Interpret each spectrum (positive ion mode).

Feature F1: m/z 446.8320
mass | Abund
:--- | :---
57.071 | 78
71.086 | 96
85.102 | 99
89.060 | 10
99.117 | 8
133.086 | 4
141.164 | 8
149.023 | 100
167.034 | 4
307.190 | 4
Low-mass fragments fit 99.117 C7H15+, 89.060 C4H9O2+, 85.102 C6H13+, 71.086 C5H11+. Retention time: 2525 s.

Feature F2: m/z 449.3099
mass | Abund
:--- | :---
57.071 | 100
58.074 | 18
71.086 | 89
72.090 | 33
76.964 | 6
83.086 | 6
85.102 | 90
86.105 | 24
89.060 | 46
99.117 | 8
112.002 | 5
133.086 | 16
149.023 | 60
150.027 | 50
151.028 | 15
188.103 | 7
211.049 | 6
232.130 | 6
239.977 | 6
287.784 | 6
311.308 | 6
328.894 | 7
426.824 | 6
Low-mass fragments fit 133.086 C6H13O3+, 99.117 C7H15+, 89.060 C4H9O2+, 85.102 C6H13+, 83.086 C6H11+. Often a marker: 133.086 (polyethylene glycol unit), 89.060 (polyethylene glycol unit); isomers are possible. Retention time: 2526 s.

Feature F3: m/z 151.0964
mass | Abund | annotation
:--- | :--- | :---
59.046 | 5 | 
67.936 | 6 | 
75.941 | 6 | 
89.060 | 100 | C4H9O2+
95.086 | 10 | 
107.071 | 6 | C4H11O3+
123.081 | 6 | 
144.863 | 6 | 
Likely formula C6H14O4 ([M+H]+, ion C6H15O4+). This scan alone may not settle the call. Retention time: 2494 s.
Ranked candidates for C6H14O4 [M+H]+: 35% Triethylene glycol, OCCOCCOCCO; 65% not listed

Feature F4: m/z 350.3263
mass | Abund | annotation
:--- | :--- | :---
57.071 | 37 | C4H9+
71.086 | 32 | C5H11+
85.102 | 19 | C6H13+
89.060 | 100 | 
107.071 | 5 | C4H11O3+
133.086 | 17 | 
151.097 | 40 | C6H15O4+
333.300 | 58 | 
[M+NH4]+ of C19H40O4; a weak lead is 2-[2-(2-tridecoxyethoxy)ethoxy]ethanol, CCCCCCCCCCCCCOCCOCCOCCO or something close to it. Class: Organooxygen compounds. Retention time: 2492 s.
Ranked candidates for C19H40O4 [M+NH4]+: 58% 2-[2-(2-tridecoxyethoxy)ethoxy]ethanol, CCCCCCCCCCCCCOCCOCCOCCO; 7% 2-[2-[2-(11-methyldodecoxy)ethoxy]ethoxy]ethanol, CC(C)CCCCCCCCCCOCCOCCOCCO; 35% not listed

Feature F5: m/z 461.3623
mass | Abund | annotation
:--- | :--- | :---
57.071 | 100 | C4H9+
71.086 | 85 | C5H11+
85.102 | 89 | C6H13+
99.117 | 7 | C7H15+
149.023 | 99 | C8H5O3+
[M+H]+ of C29H48O4; a weak lead is CC(C)CCCCCCCCOC(=O)c1ccccc1C(=O)OCCCCCCCC(C)C or something close to it. Class: Benzene and substituted derivatives. Retention time: 2500 s.
Ranked candidates for C29H48O4 [M+H]+: 16% CC(C)CCCCCCCCOC(=O)c1ccccc1C(=O)OCCCCCCCC(C)C; 8% 1-O-decyl 2-O-undecyl benzene-1,2-dicarboxylate, CCCCCCCCCCCOC(=O)c1ccccc1C(=O)OCCCCCCCCCC; 5% CC(C)CCCCCCCCCCOC(=O)c1ccccc1C(=O)OCCCCCC(C)C; 4% 1-O-decyl 2-O-(9-methyldecyl) benzene-1,2-dicarboxylate, CCCCCCCCCCOC(=O)c1ccccc1C(=O)OCCCCCCCCC(C)C; 3% 2-O-(8-methylnonyl) 1-O-undecyl benzene-1,2-dicarboxylate, CCCCCCCCCCCOC(=O)c1ccccc1C(=O)OCCCCCCCC(C)C; 64% not listed

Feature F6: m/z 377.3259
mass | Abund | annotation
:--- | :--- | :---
55.055 | 13 | C4H7+
57.071 | 19 | C4H9+
67.055 | 60 | C5H7+
71.086 | 13 | C5H11+
79.055 | 23 | C6H7+
81.034 | 37 | C5H5O+
81.071 | 53 | C6H9+
83.086 | 14 | C6H11+
87.045 | 23 | C4H7O2+
89.060 | 39 | 
90.064 | 13 | 
93.070 | 42 | C7H9+
95.050 | 100 | C6H7O+
95.086 | 39 | C7H11+
103.039 | 18 | C4H7O3+
107.086 | 24 | C8H11+
109.102 | 16 | C8H13+
113.060 | 76 | C6H9O2+
119.086 | 13 | C9H11+
121.102 | 53 | C9H13+
123.117 | 15 | C9H15+
131.086 | 14 | C10H11+
133.101 | 16 | C10H13+
135.117 | 46 | C10H15+
219.211 | 55 | 
245.226 | 15 | C18H29+
283.243 | 17 | 
301.253 | 40 | 
Likely formula C21H44O5 ([M+H]+, ion C21H45O5+). Class: Organooxygen compounds. This scan alone may not settle the call. Retention time: 2491 s.
Ranked candidates for C21H44O5 [M+H]+: 46% 2-[2-[2-(2-tridecoxyethoxy)ethoxy]ethoxy]ethanol, CCCCCCCCCCCCCOCCOCCOCCOCCO; 54% not listed

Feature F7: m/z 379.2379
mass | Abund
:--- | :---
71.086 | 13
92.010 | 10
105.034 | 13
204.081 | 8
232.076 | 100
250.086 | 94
Best structure, with high confidence: Octocrylene, CCCCC(CC)COC(=O)C(C#N)=C(c1ccccc1)c1ccccc1 (C24H27NO2, [M+NH4]+). Retention time: 2511 s.

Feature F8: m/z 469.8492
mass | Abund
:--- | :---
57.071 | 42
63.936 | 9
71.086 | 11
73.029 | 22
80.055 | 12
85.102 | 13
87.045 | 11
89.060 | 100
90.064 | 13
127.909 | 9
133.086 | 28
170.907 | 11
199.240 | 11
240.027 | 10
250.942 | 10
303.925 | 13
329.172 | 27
Low-mass fragments fit 89.060 C4H9O2+, 87.045 C4H7O2+, 85.102 C6H13+, 71.086 C5H11+. Often a marker: 89.060 (polyethylene glycol unit); isomers are possible. Retention time: 2521 s.

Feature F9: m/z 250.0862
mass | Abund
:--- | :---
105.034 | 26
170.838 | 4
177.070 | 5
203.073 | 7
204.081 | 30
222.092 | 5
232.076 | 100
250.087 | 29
Tentatively 2-Cyano-3,3-diphenylacrylic acid, N#CC(C(=O)O)=C(c1ccccc1)c1ccccc1 (C16H11NO2, [M+H]+). Retention time: 2508 s.

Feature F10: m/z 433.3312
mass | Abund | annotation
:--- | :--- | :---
57.071 | 72 | C4H9+
71.086 | 96 | C5H11+
85.102 | 70 | C6H13+
141.164 | 5 | C10H21+
149.023 | 100 | C8H5O3+
Likely formula C27H44O4 ([M+H]+, ion C27H45O4+). Class: Benzene and substituted derivatives. Retention time: 2500 s.
Ranked candidates for C27H44O4 [M+H]+: 14% CC(C)CCCCCCCOC(=O)c1ccccc1C(=O)OCCCCCCC(C)C; 9% 2-O-decyl 1-O-nonyl benzene-1,2-dicarboxylate, CCCCCCCCCCOC(=O)c1ccccc1C(=O)OCCCCCCCCC; 77% not listed

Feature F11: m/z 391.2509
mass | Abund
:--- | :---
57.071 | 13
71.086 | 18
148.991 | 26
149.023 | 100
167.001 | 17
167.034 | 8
Candidate ion formulas, none certain: C20H39O5S+ 0.23. Retention time: 2496 s.

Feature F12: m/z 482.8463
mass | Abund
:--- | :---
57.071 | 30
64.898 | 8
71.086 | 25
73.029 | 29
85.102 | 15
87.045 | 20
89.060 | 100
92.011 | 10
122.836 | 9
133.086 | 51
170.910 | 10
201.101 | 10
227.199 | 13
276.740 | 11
Low-mass fragments fit 133.086 C6H13O3+, 89.060 C4H9O2+, 87.045 C4H7O2+, 85.102 C6H13+, 73.029 C3H5O2+, 71.086 C5H11+. Often a marker: 133.086 (polyethylene glycol unit), 89.060 (polyethylene glycol unit); isomers are possible. Retention time: 2515 s.

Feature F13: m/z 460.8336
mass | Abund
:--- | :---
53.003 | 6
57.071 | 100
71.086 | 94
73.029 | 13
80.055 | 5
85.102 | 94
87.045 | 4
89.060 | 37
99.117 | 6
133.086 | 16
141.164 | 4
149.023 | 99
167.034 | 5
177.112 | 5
Low-mass fragments fit 99.117 C7H15+, 89.060 C4H9O2+, 85.102 C6H13+, 73.029 C3H5O2+, 71.086 C5H11+. Often a marker: 89.060 (polyethylene glycol unit); isomers are possible. Retention time: 2518 s.

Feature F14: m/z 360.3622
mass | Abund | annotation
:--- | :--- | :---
58.066 | 5 | C3H8N+
91.055 | 9 | C7H7+
119.086 | 100 | C9H11+
196.975 | 8 | 
214.985 | 5 | 
240.268 | 11 | 
360.363 | 32 | precursor
[M]+ of C25H46N; a weak lead is (4-ethylphenyl)methyl-dimethyl-tetradecylazanium, CCCCCCCCCCCCCC[N+](C)(C)Cc1ccc(CC)cc1 or something close to it. Class: Benzene and substituted derivatives. Retention time: 2495 s.
Ranked candidates for C25H46N [M]+: 60% (4-ethylphenyl)methyl-dimethyl-tetradecylazanium, CCCCCCCCCCCCCC[N+](C)(C)Cc1ccc(CC)cc1; 40% not listed

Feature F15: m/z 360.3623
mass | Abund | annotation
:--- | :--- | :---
58.066 | 6 | C3H8N+
91.055 | 5 | C7H7+
119.086 | 100 | C9H11+
196.975 | 4 | 
240.269 | 11 | 
360.363 | 41 | precursor
[M]+ of C25H46N; a weak lead is (4-ethylphenyl)methyl-dimethyl-tetradecylazanium, CCCCCCCCCCCCCC[N+](C)(C)Cc1ccc(CC)cc1 or something close to it. Class: Benzene and substituted derivatives. Retention time: 2518 s.
Ranked candidates for C25H46N [M]+: 61% (4-ethylphenyl)methyl-dimethyl-tetradecylazanium, CCCCCCCCCCCCCC[N+](C)(C)Cc1ccc(CC)cc1; 39% not listed

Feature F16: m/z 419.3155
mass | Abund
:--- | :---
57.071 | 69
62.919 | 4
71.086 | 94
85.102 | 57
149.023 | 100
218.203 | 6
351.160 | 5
Low-mass fragments fit 149.023 C8H5O3+, 85.102 C6H13+. Often a marker: 149.023 (phthalate); isomers are possible. Retention time: 2508 s.

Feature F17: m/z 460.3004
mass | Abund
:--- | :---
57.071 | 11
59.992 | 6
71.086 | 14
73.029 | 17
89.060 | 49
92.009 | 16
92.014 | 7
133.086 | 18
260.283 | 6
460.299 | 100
Low-mass fragments fit 133.086 C6H13O3+, 89.060 C4H9O2+, 73.029 C3H5O2+. Often a marker: 133.086 (polyethylene glycol unit), 89.060 (polyethylene glycol unit); isomers are possible. Retention time: 2527 s.

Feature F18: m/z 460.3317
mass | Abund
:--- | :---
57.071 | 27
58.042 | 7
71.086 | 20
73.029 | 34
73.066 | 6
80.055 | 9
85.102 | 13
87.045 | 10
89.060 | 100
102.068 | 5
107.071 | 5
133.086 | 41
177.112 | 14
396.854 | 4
Low-mass fragments fit 133.086 C6H13O3+, 89.060 C4H9O2+, 87.045 C4H7O2+, 85.102 C6H13+, 73.066 C4H9O+, 71.086 C5H11+. Often a marker: 133.086 (polyethylene glycol unit), 89.060 (polyethylene glycol unit); isomers are possible. Retention time: 2517 s.

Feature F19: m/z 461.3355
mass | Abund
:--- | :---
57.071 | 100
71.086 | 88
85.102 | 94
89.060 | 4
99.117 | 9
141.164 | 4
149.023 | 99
Low-mass fragments fit 99.117 C7H15+, 85.102 C6H13+. Retention time: 2520 s.

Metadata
Mass spectrometer: Q Exactive
Study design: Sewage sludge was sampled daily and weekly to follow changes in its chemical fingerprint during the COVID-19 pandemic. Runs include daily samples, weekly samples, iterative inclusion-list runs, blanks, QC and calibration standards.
Material: sewage sludge
Method: iterative inclusion list acquisition
Study: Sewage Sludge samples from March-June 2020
